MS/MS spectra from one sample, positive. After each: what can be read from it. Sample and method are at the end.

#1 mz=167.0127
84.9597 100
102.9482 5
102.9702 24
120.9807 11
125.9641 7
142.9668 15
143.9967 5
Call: Likely inorganic or metal-containing ion. tR 12.0 min.

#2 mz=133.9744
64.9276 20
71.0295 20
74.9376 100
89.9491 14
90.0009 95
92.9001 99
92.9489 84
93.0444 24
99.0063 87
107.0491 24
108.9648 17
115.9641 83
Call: Losses from the precursor: H2O to 115.9641. Formula: undetermined. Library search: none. tR 12.0 min.

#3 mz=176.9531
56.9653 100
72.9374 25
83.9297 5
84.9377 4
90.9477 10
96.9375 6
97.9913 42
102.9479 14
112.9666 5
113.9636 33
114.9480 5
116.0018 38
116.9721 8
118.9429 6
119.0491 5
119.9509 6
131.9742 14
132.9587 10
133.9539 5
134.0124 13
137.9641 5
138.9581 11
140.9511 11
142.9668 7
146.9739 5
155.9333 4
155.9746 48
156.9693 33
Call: Likely inorganic or metal-containing ion. tR 11.9 min.

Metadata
Sample origin: Homo sapiens
Acquired on: Q Exactive
Extract: methanol-water (4:1)
Method: C18 positive mode Q Exactive
Material: blood plasma
Time: Visit2
Clinical group: sleep deprivation
Sampling clock time: 11:15
Data set: ONR Primary - Human-Plasma
Accession: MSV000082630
